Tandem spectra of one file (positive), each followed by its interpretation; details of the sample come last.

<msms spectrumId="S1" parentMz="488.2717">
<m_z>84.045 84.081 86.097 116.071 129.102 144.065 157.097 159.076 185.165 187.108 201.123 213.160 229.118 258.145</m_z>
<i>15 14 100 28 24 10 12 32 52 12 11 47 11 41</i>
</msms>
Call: C21H38N5O8+; most likely C21H37N5O8 as [M+H]+. No structure assigned. A better scan would help confirm this. Confidence 0.76. Observed at 3.3 min.
Annotated peaks: 84.045 = C4H6NO+; 84.081 = C5H10N+; 86.097 = C5H12N+; 116.071 = C5H10NO2+; 129.102 = C6H13N2O+; 144.065 = C6H10NO3+; 157.097 = C7H13N2O2+; 159.076 = C6H11N2O3+; 185.165 = C10H21N2O+; 187.108 = C8H15N2O3+; 201.123 = C9H17N2O3+; 213.160 = C11H21N2O2+; 229.118 = C10H17N2O4+; 258.145 = C11H20N3O4+

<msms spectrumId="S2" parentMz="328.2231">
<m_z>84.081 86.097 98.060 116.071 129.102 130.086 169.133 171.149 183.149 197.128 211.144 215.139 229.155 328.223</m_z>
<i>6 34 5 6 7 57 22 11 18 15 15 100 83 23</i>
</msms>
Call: Tentatively Ile-Pro-Val, CCC(C)C(N)C(=O)N1CCCC1C(=O)NC(C(=O)O)C(C)C or a related isomer (C16H29N3O4, [M+H]+). Confidence 0.51. Observed at 3.3 min.
Chance of each structure for C16H29N3O4 [M+H]+: CCC(C)C(NC(=O)C1CCCN1C(=O)C(N)C(C)C)C(=O)O, p=24%; Diprotin B, CC(C)CC(NC(=O)C1CCCN1C(=O)C(N)C(C)C)C(=O)O, p=17%; Ile-Pro-Val, CCC(C)C(N)C(=O)N1CCCC1C(=O)NC(C(=O)O)C(C)C, p=7%; not listed, p=52%
Annotated peaks: 84.081 = C5H10N+; 86.097 = C5H12N+; 98.060 = C5H8NO+; 116.071 = C5H10NO2+; 129.102 = C6H13N2O+; 130.086 = C6H12NO2+; 169.133 = C9H17N2O+; 171.149 = C9H19N2O+; 183.149 = C10H19N2O+; 197.128 = C10H17N2O2+; 211.144 = C11H19N2O2+; 215.139 = C10H19N2O3+; 229.155 = C11H21N2O3+ (loss of C5H9NO); 328.223 = precursor

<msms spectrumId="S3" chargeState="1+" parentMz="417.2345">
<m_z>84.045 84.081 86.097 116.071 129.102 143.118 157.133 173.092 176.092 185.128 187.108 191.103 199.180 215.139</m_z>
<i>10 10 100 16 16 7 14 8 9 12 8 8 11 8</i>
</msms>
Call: C18H33N4O7+; most likely C18H32N4O7 as [M+H]+. No structure assigned. Confidence 0.78. Observed at 3.3 min.
Annotated peaks: 84.045 = C4H6NO+; 84.081 = C5H10N+; 86.097 = C5H12N+; 116.071 = C5H10NO2+; 129.102 = C6H13N2O+; 143.118 = C7H15N2O+; 157.133 = C8H17N2O+; 173.092 = C7H13N2O3+; 176.092 = C7H14NO4+; 185.128 = C9H17N2O2+; 187.108 = C8H15N2O3+; 191.103 = C7H15N2O4+; 199.180 = C11H23N2O+; 215.139 = C10H19N2O3+

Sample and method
Source given for the study: environmental samples
Instrument: Q Exactive
Material: seawater dissolved organic matter
Method: IODA acquisition, positive mode
Dataset: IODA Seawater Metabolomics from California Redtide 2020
